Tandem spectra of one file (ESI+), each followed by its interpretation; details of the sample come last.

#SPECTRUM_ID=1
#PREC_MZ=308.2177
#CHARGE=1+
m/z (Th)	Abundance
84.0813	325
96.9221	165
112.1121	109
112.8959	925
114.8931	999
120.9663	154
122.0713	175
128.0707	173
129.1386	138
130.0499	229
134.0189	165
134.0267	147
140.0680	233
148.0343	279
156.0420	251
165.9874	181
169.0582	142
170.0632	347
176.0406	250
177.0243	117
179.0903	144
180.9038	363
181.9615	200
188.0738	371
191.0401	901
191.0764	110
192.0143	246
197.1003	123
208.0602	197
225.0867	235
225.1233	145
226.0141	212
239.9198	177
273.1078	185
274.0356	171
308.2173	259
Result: Ion formula probably C13H30N3O5+. Some main peaks are unassigned, so the spectrum may be mixed. RT = 0.2 min

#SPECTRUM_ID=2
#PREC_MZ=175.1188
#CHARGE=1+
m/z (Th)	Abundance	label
60.0564	769
62.9824	15
70.0658	999	C4H8N+
71.0691	47
72.0814	56	C4H10N+
86.9934	63
97.0764	11
112.0871	90	C5H10N3+
113.0711	28
114.1027	20
115.0867	25
116.0707	686	C5H10NO2+
117.0740	40
130.0975	283	C5H12N3O+
131.1007	15
134.0188	275
157.1083	48	C6H13N4O+
158.0299	36
158.0923	226	C6H12N3O2+
159.0763	27
159.0955	18
159.9979	11
175.1188	808	C6H15N4O2+ precursor
Result: Tentatively Arginine, NC(N)=NCCCC(N)C(=O)O (C6H14N4O2, [M+H]+). Class: Carboxylic acids and derivatives. RT = 0.2 min.
Possible structures for C6H14N4O2 [M+H]+ (probability): Arginine, NC(N)=NCCCC(N)C(=O)O 68%; not listed 32%

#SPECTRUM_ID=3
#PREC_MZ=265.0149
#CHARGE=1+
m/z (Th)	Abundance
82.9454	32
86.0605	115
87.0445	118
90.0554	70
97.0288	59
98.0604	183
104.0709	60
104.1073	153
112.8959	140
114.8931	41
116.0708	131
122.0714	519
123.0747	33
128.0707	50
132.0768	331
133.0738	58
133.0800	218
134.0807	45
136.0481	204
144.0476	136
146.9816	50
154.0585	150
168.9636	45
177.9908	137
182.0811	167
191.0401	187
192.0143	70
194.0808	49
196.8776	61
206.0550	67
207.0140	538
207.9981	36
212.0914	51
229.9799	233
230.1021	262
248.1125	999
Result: By mass alone: 97.0288 C5H5O2+, 90.0554 C3H8NO2+, 87.0445 C4H7O2+, 86.0605 C4H8NO+. No confident formula. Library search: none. RT = 0.2 min

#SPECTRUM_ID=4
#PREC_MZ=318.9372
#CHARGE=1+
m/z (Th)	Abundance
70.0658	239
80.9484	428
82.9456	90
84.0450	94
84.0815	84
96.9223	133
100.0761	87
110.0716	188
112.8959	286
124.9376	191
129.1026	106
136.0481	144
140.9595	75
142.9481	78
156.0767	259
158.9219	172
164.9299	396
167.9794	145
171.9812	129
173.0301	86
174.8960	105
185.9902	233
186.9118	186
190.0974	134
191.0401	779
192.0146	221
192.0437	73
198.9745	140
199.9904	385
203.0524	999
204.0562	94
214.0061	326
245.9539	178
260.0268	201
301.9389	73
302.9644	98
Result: By mass alone: 110.0716 C5H8N3+, 100.0761 C5H10NO+. No confident formula. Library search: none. RT = 0.2 min

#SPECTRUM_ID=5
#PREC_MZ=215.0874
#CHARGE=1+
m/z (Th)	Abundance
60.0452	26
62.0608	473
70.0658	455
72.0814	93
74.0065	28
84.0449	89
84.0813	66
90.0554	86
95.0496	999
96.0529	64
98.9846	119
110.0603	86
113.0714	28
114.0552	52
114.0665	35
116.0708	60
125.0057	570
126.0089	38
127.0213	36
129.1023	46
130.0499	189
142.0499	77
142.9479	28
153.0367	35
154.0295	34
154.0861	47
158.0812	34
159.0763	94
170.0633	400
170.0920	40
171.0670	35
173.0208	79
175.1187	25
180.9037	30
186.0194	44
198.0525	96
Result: By mass alone: 84.0449 C4H6NO+. No confident formula. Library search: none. RT = 0.2 min

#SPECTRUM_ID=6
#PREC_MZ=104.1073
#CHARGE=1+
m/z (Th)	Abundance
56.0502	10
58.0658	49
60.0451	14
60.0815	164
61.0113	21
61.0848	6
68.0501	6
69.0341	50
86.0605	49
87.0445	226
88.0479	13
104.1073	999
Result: Ion formula C5H14NO+; adduct and structure open. RT = 0.3 min

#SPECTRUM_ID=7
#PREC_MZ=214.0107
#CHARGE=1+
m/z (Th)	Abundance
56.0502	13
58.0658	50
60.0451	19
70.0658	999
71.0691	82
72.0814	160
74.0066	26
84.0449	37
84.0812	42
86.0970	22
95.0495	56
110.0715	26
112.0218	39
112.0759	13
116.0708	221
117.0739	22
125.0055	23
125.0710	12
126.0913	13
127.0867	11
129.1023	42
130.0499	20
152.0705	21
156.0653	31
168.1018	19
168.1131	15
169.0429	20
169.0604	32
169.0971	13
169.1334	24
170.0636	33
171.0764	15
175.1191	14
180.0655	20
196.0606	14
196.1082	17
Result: No confident formula. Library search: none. RT = 0.3 min

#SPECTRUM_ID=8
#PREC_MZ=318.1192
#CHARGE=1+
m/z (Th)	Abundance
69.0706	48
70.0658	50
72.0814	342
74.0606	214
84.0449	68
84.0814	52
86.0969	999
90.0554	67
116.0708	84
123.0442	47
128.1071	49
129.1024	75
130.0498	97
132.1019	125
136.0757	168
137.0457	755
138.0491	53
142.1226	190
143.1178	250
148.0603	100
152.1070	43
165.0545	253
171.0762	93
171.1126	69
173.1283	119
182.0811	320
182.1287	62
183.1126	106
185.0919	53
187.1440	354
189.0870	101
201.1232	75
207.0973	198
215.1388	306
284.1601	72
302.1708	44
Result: By mass alone: 171.1126 C8H15N2O2+, 143.1178 C7H15N2O+, 142.1226 C8H16NO+, 137.0457 C5H5N4O+, 136.0757 C8H10NO+, 132.1019 C6H14NO2+, 130.0498 C5H8NO3+, 129.1024 C6H13N2O+, 116.0708 C5H10NO2+, 90.0554 C3H8NO2+, 86.0969 C5H12N+, 84.0814 C5H10N+, 84.0449 C4H6NO+, 74.0606 C3H8NO+. No confident formula. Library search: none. RT = 0.3 min

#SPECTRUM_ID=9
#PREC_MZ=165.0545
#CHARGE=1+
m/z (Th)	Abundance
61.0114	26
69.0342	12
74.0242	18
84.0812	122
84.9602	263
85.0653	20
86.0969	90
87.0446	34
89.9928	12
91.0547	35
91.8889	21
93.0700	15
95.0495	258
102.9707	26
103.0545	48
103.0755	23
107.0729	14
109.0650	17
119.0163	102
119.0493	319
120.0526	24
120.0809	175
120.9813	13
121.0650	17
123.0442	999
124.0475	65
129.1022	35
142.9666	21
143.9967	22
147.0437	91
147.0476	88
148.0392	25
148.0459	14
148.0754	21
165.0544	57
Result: Precursor loses C2H2O to 123.0442, CH2O2 to 119.0493. By mass alone: 123.0442 C7H7O2+, 95.0495 C6H7O+, 86.0969 C5H12N+. No confident formula. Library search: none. RT = 0.4 min

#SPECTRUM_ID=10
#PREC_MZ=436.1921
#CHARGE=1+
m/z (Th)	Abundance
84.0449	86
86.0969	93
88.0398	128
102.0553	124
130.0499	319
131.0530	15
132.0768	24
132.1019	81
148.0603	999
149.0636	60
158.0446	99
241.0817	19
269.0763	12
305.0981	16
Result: By mass alone: 132.1019 C6H14NO2+, 130.0499 C5H8NO3+, 102.0553 C4H8NO2+, 88.0398 C3H6NO2+, 86.0969 C5H12N+, 84.0449 C4H6NO+. No confident formula. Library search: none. RT = 0.4 min

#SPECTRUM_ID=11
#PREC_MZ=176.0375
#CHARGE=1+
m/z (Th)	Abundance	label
58.9957	34
60.0451	27
70.0294	89	C3H4NO+
70.0657	13
72.0450	17
74.0242	254	C2H4NO2+
84.0449	203	C4H6NO+
85.0111	10
85.0483	11
86.0064	85	C3H4NS+
86.9904	30
88.0398	999	C3H6NO2+
89.0431	37
99.0080	14
102.0375	26
104.0169	12
105.0008	49	C3H5O2S+
112.0218	84	C5H6NS+
116.0344	308	C4H6NO3+
117.0377	13
130.0321	237	C5H8NOS+
130.0499	105	C5H8NO3+
131.0160	16
131.0355	14
132.0113	17
134.0447	894
135.0480	51
148.0425	67	C5H10NO2S+
158.0269	21
158.0446	82
172.9520	19
176.0374	208	C6H10NO3S+ precursor
Result: Ion formula probably C6H10NO3S+. Class: Carboxylic acids and derivatives. RT = 0.4 min

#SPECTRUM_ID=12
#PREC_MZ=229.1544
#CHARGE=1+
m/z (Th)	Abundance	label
58.0659	14	C3H8N+
60.0815	30	C3H10N+
70.0657	86	C4H8N+
72.0813	6	C4H10N+
84.0448	8	C4H6NO+
85.0288	5	C4H5O2+
86.0606	11	C4H8NO+
86.0969	30	C5H12N+
97.0287	14	C5H5O2+
98.0605	11	C5H8NO+
98.9847	11
99.0445	6	C5H7O2+
113.9639	14
114.0552	9	C5H8NO2+
116.0709	6	C5H10NO2+
124.0758	14	C7H10NO+
127.0324	6
128.9509	6
129.1021	7	C6H13N2O+
141.0004	23
142.0862	122	C7H12NO2+
143.0895	14
170.0811	12	C8H12NO3+
184.0425	6
187.9165	14
193.9299	7
205.9274	7
211.9403	7
229.1544	999	C11H21N2O3+ precursor
Result: Tentatively Tmap, CC(C(=O)N1CCCC1C(=O)[O-])[N+](C)(C)C (C11H21N2O3, [M]+). Class: Carboxylic acids and derivatives. RT = 0.4 min.
Possible structures for C11H20N2O3 [M]+ (probability): Tmap, CC(C(=O)N1CCCC1C(=O)[O-])[N+](C)(C)C 66%; not listed 34%

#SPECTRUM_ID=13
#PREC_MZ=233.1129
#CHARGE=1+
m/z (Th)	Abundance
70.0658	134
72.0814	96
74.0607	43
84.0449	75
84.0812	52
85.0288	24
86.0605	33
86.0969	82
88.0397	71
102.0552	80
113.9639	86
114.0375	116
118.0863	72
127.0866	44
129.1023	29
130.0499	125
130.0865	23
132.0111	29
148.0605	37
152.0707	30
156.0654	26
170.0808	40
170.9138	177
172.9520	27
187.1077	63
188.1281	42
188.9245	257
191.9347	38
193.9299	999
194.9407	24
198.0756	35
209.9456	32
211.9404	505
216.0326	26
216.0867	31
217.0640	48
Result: Ion C9H17N2O5+, likely [M+H]+ of C9H16N2O5; structure open. Some main peaks are unassigned, so the spectrum may be mixed. RT = 0.4 min

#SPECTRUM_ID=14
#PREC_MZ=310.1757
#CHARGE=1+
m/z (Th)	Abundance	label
70.0657	725	C4H8N+
71.0691	37
78.0179	12
84.0449	17
98.0604	200	C5H8NO+
99.0637	13
116.0707	219	C5H10NO2+
117.0741	17
121.0285	25
126.0550	220	C6H8NO2+
127.0582	17
130.0498	19
132.0111	14
144.0112	14
148.0599	11
167.0338	11
167.1178	59	C9H15N2O+
172.0061	11
181.0442	12
188.0008	40
188.0228	13
190.0165	34
195.1126	143	C10H15N2O2+
196.1165	13
213.1231	999	C10H17N2O3+
214.1266	140
218.0113	14
226.0715	10
232.0273	17
246.0435	13
260.0225	13
268.8904	15
274.0920	30
292.0478	41
292.1018	30
310.1756	418	C15H24N3O4+ precursor
Result: Likely Pro-Pro-Pro, O=C(O)C1CCCN1C(=O)C1CCCN1C(=O)C1CCCN1 or a close isomer (C15H23N3O4, [M+H]+). Class: Polypeptides. RT = 0.4 min.
Possible structures for C15H23N3O4 [M+H]+ (probability): Pro-Pro-Pro, O=C(O)C1CCCN1C(=O)C1CCCN1C(=O)C1CCCN1 77%; not listed 23%

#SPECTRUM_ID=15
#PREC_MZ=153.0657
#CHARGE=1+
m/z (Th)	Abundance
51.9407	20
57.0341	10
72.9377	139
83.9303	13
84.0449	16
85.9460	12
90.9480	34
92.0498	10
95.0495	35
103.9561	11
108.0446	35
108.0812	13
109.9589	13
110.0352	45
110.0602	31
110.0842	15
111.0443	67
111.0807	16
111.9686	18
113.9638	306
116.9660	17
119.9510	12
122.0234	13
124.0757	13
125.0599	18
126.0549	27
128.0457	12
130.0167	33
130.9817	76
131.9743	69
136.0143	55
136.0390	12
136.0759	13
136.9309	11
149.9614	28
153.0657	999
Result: Ion C7H9N2O2+, likely [M+H]+ of C7H8N2O2; structure open. RT = 0.4 min

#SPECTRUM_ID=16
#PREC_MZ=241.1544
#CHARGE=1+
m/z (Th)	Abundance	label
57.0342	9	C3H5O+
58.0658	23	C3H8N+
69.0341	10	C4H5O+
70.0658	10	C4H8N+
71.0497	7	C4H7O+
81.0341	10	C5H5O+
84.0812	18	C5H10N+
85.0289	16	C4H5O2+
97.0288	27	C5H5O2+
98.9845	106
99.0444	36	C5H7O2+
109.0286	69	C6H5O2+
112.0759	15	C6H10NO+
115.0390	6	C5H7O3+
127.0390	45	C6H7O3+
128.1071	18	C7H14NO+
142.9479	6
144.1017	5	C7H14NO2+
145.0493	10
156.0768	6
196.0966	19	C10H14NO3+
241.1543	999	C12H21N2O3+ precursor
Result: Ion formula probably C12H21N2O3+. This scan alone may not settle the call. RT = 0.4 min

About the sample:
Organism: Homo sapiens
MS platform: Q Exactive
Study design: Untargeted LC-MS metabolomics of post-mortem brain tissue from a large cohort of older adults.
Material: brain tissue
Data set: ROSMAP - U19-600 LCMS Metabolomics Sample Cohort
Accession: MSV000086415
